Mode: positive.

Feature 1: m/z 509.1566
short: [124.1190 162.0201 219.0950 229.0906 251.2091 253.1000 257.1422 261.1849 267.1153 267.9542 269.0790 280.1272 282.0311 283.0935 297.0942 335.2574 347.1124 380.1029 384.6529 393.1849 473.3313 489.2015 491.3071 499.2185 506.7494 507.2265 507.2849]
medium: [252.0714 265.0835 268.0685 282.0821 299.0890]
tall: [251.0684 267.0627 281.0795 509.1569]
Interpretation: Ion formula probably C29H26NaO7+. (p = 0.74). It comes off at 6.5 min.
Peak formulas, by exact mass: m/z 509.1569 precursor; m/z 299.0890 C15H16NaO5+; m/z 283.0935 C15H16NaO4+; m/z 281.0795 C17H13O4+; m/z 269.0790 C14H14NaO4+; m/z 267.0627 C14H12NaO4+; m/z 265.0835 C15H14NaO3+; m/z 251.0684 C14H12NaO3+

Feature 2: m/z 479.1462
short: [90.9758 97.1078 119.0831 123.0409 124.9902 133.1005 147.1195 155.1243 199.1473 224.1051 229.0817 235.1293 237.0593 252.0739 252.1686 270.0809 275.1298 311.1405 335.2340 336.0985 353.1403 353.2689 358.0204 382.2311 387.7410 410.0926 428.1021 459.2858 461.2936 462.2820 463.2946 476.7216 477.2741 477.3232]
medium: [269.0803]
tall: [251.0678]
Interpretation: Ion formula probably C28H24NaO6+. (p = 0.60). It comes off at 6.5 min.
Peak formulas, by exact mass: m/z 311.1405 C21H20NaO+; m/z 269.0803 C16H13O4+; m/z 251.0678 C14H12NaO3+

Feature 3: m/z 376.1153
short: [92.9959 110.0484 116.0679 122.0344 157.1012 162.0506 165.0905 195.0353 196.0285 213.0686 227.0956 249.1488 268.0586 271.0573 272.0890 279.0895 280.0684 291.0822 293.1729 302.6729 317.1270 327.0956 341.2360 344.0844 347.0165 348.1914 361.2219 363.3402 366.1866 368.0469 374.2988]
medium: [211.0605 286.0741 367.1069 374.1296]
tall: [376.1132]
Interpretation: Ion formula probably C20H19NNaO5+. It comes off at 6.5 min.

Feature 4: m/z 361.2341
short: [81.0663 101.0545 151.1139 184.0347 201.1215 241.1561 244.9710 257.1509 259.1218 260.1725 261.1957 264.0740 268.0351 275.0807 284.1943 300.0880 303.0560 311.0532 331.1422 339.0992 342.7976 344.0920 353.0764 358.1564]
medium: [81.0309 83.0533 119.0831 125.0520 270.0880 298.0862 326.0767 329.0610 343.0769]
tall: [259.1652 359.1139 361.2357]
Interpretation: Ion formula probably C20H34NaO4+. A better scan would help confirm this. Some main peaks are unassigned, so the spectrum may be mixed. It comes off at 6.5 min.

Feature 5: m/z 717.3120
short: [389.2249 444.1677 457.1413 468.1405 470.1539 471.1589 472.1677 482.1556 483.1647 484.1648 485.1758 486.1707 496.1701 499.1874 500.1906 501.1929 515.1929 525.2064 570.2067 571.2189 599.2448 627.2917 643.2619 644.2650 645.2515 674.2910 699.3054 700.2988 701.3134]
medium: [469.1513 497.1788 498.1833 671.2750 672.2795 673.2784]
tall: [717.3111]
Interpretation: Candidate ion formulas, none certain: C39H49N4O5S2+ 0.09. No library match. It comes off at 6.5 min.

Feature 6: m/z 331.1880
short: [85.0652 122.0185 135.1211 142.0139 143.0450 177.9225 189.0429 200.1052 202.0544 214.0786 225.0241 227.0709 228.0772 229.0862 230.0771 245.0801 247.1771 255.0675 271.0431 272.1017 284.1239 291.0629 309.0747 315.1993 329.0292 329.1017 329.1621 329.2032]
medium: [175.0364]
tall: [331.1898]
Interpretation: By mass alone: 143.0450 C5H7N2O3+, 142.0139 C5H4NO4+, 85.0652 C5H9O+. No formula scored well. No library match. It comes off at 6.5 min.

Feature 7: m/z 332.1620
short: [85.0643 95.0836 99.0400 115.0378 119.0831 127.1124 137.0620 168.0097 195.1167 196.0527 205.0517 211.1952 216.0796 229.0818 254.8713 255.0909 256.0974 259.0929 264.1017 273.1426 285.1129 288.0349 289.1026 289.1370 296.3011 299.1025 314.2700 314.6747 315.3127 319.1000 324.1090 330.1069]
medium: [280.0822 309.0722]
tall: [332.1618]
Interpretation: The ion is C20H23NNaO2+. Another ion of the same compound would help confirm this. It comes off at 6.6 min.

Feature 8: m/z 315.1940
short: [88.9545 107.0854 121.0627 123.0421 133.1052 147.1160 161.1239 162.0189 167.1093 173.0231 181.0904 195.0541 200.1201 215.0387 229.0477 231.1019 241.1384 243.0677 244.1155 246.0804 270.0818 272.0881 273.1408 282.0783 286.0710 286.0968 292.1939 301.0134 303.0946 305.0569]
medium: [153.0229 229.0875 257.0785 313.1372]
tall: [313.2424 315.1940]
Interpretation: Ion formula probably C18H28NaO3+. Another ion of the same compound would help confirm this. It comes off at 6.4 min.

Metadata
Species: Citrus sinensis
MS platform: maXis 4G
Preparation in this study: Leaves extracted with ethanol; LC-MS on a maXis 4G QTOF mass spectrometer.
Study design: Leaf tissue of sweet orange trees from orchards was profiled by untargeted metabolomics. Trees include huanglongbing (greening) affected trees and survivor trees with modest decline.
Material: leaf
Extract: ethanol
Method: maXis 4G LC-MS
Study: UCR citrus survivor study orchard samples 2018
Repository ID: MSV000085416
